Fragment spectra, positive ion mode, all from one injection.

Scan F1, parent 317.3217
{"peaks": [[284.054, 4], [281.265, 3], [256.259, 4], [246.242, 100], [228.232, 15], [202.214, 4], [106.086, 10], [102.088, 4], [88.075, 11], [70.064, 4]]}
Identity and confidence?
By mass alone: 106.086 C4H12NO2+, 88.075 C4H10NO+. RT = 50 s

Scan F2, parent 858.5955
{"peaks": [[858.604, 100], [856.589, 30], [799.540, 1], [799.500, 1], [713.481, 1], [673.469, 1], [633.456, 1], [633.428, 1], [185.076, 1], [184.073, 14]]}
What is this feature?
Tentative composition C50H85NO8P+. RT = 50 s

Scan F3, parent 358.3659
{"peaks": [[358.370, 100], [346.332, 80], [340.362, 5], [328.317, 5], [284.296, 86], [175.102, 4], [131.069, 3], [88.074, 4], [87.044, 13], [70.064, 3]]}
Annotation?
Tentative composition C22H48NO2+. RT = 48 s.
Peak assignments: 87.044: C4H7O2+ | 88.074: C4H10NO+ | 284.296: C18H38NO+ (C4H10O lost) | 328.317: C20H42NO2+ (C2H6 lost) | 358.370: C22H48NO2+ (precursor)

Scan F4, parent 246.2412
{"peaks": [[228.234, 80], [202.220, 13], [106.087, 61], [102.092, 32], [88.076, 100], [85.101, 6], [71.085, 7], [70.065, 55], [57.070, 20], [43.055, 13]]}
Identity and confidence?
By mass alone: 106.087 C4H12NO2+, 88.076 C4H10NO+, 85.101 C6H13+, 71.085 C5H11+, 57.070 C4H9+, 43.055 C3H7+. RT = 50 s

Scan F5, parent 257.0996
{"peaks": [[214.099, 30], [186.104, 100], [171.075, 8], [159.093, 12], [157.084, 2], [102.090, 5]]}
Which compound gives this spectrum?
Likely Lumiflavin, Cc1cc2nc3c(O)nc(=O)nc-3n(C)c2cc1C (C13H12N4O2, [M+H]+). Likely class: Pteridines and derivatives. RT = 51 s.
Peak assignments: 186.104: C11H12N3+ (C2HNO2 lost) | 214.099: C12H12N3O+ (HNCO lost)
Chance of each structure for C13H12N4O2 [M+H]+: Lumiflavin, Cc1cc2nc3c(O)nc(=O)nc-3n(C)c2cc1C 82% | none of these 18%

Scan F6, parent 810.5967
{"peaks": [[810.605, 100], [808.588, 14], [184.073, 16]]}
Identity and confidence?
A weak lead: PC 38:4, C46H84NO8P, [M+H]+. This ion alone may not settle the call. RT = 50 s

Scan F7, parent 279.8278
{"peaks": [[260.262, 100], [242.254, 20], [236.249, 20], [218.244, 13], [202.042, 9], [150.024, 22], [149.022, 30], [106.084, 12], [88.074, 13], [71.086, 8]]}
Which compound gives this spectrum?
By mass alone: 71.086 C5H11+. RT = 49 s

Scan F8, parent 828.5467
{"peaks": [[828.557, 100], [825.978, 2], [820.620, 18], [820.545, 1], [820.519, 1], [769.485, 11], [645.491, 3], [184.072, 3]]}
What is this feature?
Tentative composition C46H80NNaO8P+. RT = 50 s

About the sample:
Preparation in this study: UPLC-QTOF-MS of vinegar, positive mode.
Study design: Metabolites in vinegar were profiled by UPLC-QTOF-MS.
Run type: pooled QC
Method: positive mode UPLC-QTOF
Data set: Analysis of metabolites in vinegar using UPLC-Qtof-MS
